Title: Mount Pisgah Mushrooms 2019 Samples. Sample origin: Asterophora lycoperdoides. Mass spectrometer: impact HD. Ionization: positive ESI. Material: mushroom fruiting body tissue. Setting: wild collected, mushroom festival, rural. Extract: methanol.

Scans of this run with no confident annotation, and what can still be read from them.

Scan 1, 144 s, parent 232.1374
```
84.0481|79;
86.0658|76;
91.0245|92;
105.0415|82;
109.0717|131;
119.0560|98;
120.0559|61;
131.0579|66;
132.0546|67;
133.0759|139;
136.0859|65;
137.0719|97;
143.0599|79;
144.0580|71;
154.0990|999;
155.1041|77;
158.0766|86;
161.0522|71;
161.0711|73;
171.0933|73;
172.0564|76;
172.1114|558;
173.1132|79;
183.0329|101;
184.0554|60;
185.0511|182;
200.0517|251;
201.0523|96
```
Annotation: Unassigned.

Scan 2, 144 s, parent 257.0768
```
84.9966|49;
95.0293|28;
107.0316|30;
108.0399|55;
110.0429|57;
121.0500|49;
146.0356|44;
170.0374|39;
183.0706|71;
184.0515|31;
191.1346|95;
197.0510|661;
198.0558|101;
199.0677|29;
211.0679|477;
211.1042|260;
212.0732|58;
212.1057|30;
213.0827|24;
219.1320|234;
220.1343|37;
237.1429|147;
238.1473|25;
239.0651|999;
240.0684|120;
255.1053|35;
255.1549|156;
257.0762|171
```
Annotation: Reads as calcium adduct ion (CaC10H19NO2S+). (p = 0.60)

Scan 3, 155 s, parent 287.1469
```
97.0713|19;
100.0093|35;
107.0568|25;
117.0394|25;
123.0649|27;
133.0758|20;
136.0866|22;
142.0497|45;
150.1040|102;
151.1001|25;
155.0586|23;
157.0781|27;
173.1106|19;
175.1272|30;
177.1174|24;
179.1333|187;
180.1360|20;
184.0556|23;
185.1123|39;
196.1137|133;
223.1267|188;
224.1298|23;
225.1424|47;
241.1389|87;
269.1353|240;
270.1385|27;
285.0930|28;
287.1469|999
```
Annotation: Neutral losses: H2O to 269.1353. Small ions: 136.0866 C7H10N3+, 133.0758 C8H9N2+.

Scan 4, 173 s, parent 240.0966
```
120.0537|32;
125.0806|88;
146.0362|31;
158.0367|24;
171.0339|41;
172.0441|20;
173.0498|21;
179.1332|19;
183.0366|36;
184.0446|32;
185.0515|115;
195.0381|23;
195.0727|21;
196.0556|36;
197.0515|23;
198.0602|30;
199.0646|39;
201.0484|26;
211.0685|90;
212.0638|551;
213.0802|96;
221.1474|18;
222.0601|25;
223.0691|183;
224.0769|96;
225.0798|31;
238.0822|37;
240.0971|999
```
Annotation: Ranked ion formulas (unconfirmed): C8H15N3NaO4+, score 0.12. Neutral losses: NH3 to 223.0691, C2H4 to 212.0638.

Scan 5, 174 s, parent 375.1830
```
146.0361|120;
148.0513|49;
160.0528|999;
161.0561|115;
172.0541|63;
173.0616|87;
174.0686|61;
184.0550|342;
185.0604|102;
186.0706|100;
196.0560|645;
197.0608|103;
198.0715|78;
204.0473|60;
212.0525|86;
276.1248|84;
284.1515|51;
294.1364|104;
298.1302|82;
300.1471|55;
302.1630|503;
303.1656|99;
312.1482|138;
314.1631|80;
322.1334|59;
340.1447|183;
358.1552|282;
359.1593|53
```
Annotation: Neutral losses: NH3 to 358.1552, H2O + NH3 to 340.1447.

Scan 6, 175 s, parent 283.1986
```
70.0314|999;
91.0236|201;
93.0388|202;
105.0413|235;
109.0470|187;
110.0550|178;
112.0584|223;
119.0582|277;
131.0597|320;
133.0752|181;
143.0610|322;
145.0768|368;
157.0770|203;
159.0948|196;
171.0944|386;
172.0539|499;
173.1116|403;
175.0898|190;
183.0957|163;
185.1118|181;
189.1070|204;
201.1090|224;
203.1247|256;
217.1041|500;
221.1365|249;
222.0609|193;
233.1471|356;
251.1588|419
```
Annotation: Not annotated.

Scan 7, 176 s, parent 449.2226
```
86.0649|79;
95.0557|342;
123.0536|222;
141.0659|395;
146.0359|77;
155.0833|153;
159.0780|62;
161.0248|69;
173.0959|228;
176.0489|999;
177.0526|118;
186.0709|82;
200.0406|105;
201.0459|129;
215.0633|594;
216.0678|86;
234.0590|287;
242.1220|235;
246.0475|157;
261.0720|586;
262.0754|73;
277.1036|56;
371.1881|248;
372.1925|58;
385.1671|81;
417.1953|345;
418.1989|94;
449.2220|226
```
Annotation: Neutral losses: CH4O to 417.1953. Small ions: 141.0659 C6H9N2O2+.

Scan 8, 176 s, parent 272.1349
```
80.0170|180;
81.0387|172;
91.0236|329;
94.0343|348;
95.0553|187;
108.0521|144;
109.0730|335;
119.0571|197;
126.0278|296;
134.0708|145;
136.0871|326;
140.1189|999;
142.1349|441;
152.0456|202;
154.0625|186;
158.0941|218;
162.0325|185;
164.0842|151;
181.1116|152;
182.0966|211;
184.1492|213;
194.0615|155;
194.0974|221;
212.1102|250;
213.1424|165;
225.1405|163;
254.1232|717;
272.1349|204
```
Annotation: Ranked ion formulas (unconfirmed): C9H22NO8+, score 0.44. Neutral losses: H2O to 254.1232. Small ions: 134.0708 C7H8N3+.

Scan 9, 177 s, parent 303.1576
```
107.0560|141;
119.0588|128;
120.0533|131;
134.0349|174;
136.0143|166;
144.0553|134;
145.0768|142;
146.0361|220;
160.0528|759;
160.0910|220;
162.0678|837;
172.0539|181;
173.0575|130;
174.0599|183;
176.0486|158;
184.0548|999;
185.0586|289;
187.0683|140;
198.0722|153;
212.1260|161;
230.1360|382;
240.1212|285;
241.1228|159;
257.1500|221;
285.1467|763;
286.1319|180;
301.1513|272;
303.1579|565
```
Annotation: Neutral losses: H2O to 285.1467. Small ions: 144.0553 C8H6N3+.

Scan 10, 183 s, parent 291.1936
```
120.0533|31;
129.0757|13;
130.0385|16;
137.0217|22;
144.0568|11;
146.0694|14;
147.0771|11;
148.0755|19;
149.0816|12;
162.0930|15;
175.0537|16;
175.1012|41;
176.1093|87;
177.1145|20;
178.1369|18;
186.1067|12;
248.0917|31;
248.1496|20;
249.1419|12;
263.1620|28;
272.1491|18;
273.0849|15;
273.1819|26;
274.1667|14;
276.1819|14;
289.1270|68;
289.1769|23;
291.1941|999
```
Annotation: Neutral losses: NH3 to 274.1667, H2O to 273.1819, C2H4 to 263.1620.

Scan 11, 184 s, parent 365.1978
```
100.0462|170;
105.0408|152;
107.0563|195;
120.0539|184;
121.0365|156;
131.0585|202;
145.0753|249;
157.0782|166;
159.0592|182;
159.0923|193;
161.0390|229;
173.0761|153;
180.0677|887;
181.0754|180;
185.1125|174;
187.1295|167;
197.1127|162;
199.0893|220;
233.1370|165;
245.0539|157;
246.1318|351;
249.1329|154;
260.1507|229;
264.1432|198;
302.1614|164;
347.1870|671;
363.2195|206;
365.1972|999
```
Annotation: Tentative composition C21H25N4O2+.

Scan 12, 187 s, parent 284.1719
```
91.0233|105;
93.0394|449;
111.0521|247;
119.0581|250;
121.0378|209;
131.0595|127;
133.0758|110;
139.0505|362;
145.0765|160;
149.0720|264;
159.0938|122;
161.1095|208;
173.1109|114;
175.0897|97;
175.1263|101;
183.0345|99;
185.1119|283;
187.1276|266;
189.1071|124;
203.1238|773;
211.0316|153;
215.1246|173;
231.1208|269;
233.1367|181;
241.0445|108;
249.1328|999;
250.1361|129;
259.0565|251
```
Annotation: Small ions: 145.0765 C9H9N2+, 133.0758 C8H9N2+.

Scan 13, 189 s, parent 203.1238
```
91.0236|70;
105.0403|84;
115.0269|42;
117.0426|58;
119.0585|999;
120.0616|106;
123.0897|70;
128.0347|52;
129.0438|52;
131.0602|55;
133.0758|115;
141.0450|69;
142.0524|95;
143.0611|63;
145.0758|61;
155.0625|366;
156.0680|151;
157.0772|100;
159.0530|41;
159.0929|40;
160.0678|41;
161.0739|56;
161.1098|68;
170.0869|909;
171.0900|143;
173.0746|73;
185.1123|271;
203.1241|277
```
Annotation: Neutral losses: H2O to 185.1123.

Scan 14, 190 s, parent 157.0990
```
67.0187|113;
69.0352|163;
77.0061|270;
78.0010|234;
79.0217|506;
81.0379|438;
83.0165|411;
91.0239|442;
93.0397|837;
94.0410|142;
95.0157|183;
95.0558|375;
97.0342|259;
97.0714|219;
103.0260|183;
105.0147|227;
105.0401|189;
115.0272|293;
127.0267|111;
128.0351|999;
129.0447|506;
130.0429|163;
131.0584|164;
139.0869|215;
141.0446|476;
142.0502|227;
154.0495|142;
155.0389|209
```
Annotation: Small ions: 139.0869 C7H11N2O+, 67.0187 C4H3O+.

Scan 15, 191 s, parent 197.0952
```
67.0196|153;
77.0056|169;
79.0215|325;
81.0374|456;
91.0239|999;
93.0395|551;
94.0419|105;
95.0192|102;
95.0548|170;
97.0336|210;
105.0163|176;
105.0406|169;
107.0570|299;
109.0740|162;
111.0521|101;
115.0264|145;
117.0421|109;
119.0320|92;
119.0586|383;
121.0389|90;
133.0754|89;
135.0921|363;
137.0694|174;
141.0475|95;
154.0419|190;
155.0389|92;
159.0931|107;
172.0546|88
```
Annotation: Unassigned.

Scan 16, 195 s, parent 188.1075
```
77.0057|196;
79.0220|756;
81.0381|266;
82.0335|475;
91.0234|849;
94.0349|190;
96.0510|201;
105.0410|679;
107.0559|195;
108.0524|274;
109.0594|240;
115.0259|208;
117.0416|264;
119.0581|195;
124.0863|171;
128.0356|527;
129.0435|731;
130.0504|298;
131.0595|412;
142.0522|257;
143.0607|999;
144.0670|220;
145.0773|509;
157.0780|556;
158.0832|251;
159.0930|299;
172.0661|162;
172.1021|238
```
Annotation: Small ions: 143.0607 C9H7N2+.

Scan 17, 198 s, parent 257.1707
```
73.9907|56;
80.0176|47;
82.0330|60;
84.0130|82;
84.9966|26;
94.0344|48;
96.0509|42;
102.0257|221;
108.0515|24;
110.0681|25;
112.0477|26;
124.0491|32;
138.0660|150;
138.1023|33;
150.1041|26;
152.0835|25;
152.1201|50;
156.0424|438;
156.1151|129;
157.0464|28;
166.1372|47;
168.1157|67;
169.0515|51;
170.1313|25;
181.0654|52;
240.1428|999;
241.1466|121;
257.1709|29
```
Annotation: Neutral losses: NH3 to 240.1428. Small ions: 138.0660 C6H8N3O+.

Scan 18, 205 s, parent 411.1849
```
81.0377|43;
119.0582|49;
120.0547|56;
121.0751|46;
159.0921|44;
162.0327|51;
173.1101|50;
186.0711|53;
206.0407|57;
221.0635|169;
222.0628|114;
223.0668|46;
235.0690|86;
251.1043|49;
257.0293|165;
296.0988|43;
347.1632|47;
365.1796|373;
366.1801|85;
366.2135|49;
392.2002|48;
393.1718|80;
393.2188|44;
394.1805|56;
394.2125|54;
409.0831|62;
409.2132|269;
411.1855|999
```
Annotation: Neutral losses: H2O to 393.1718, CH2O2 to 365.1796. Small ions: 159.0921 C10H11N2+.

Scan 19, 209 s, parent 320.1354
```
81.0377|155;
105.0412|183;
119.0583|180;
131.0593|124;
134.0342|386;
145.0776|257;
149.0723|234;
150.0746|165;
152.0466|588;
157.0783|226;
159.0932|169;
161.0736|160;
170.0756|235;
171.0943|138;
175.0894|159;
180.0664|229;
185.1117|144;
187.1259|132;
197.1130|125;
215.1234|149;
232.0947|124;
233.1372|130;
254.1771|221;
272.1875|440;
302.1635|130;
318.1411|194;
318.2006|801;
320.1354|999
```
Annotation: No confident match or formula.
